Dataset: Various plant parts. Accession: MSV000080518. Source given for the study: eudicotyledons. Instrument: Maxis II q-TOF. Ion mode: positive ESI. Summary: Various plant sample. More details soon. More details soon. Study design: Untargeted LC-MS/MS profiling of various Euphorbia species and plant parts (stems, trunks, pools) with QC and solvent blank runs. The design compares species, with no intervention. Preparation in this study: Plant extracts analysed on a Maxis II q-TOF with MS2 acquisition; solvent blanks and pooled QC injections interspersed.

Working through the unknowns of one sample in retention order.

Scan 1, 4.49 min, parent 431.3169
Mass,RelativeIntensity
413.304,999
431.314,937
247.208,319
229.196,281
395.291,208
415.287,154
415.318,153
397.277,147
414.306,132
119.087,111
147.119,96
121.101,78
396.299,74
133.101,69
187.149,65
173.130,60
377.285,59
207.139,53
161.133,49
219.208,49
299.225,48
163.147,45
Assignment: Precursor loses H2O to 413.304. Best ion formula, uncertain: C27H43O4+.

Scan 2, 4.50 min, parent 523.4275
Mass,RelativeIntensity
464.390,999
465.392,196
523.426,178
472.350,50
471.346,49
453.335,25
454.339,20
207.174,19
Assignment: Ranked ion formulas (unconfirmed): C34H55N2O2+ (49% of fragment height). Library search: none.

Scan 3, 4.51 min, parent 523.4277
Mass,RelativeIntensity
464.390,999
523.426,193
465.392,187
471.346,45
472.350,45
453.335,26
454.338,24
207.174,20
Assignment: Ranked ion formulas (unconfirmed): C34H55N2O2+ (49% of fragment height). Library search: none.

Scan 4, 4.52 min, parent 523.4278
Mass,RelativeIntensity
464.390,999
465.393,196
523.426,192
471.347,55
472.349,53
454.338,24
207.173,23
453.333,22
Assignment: Ranked ion formulas (unconfirmed): C34H55N2O2+ (42% of fragment height). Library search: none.

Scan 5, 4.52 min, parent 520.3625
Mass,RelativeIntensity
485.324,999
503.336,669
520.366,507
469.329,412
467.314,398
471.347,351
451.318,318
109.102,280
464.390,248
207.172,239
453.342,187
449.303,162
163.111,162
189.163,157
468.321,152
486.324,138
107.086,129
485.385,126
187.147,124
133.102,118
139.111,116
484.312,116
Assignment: Precursor loses NH3 to 503.336, H2O + NH3 to 485.324. Likely formula C30H46O6 ([M+NH4]+, ion C30H50NO6+).

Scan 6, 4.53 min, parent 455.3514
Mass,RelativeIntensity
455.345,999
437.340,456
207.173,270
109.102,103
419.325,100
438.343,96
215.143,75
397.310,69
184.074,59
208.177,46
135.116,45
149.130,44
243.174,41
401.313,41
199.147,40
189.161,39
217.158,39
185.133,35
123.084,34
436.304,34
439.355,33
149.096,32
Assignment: Precursor loses H2O to 437.340. Small ions: 149.096 C10H13O+, 109.102 C8H13+. Ranked ion formulas (unconfirmed): C30H47O3+ (57% of fragment height). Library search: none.

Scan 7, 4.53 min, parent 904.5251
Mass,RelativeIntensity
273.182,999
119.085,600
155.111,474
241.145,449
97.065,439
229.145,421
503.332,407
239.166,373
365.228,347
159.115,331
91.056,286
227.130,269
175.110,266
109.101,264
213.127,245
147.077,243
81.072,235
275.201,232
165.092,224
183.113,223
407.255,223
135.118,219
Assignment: Small ions: 119.085 C9H11+, 109.101 C8H13+. Formula: undetermined. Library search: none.

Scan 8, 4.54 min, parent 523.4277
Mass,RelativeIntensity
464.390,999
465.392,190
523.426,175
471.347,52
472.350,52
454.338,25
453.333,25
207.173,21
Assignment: Ranked ion formulas (unconfirmed): C34H55N2O2+ (49% of fragment height). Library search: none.

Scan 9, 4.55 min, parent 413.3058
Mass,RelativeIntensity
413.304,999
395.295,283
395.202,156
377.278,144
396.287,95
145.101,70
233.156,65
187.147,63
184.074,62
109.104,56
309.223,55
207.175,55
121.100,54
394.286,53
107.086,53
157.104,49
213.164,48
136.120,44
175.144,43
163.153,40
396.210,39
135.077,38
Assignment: Precursor loses H2O to 395.295. Likely formula C27H40O3 ([M+H]+, ion C27H41O3+).

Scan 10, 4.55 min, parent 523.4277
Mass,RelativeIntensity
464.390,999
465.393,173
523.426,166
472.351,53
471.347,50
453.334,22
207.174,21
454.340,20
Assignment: Ranked ion formulas (unconfirmed): C34H55N2O2+ (50% of fragment height). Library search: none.

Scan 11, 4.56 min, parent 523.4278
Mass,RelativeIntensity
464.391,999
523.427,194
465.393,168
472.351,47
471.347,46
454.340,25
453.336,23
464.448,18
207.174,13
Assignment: Ranked ion formulas (unconfirmed): C34H55N2O2+ (46% of fragment height). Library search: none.

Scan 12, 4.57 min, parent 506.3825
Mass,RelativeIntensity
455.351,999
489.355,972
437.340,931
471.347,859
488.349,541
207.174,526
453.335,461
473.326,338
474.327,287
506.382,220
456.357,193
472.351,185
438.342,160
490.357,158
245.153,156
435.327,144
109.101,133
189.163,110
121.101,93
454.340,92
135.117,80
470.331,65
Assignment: Precursor loses NH3 to 489.355. Best ion formula, uncertain: C30H52NO5+.

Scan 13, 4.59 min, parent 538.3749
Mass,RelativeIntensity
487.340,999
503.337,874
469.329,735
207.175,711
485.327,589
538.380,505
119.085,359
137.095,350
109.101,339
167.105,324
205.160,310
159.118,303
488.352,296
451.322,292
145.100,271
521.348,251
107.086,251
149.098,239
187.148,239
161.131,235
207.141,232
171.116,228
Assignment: Precursor loses NH3 to 521.348, H2O + NH3 to 503.337. Small ions: 171.116 C13H15+, 119.085 C9H11+, 109.101 C8H13+, 107.086 C8H11+. Formula: undetermined. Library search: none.

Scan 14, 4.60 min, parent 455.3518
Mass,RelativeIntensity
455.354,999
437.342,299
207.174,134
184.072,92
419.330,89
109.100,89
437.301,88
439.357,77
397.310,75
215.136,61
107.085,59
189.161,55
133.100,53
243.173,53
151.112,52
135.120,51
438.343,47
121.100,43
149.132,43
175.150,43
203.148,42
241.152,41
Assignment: Precursor loses H2O to 437.342, 2 H2O to 419.330. Small ions: 151.112 C10H15O+, 107.085 C8H11+. Formula: undetermined. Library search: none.

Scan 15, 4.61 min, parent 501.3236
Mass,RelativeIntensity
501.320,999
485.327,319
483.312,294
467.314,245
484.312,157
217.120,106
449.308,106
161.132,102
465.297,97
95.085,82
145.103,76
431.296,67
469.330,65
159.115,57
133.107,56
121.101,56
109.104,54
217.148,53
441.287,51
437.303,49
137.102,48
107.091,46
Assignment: Precursor loses H2O to 483.312. The ion is C30H45O6+. A better scan would help confirm this.
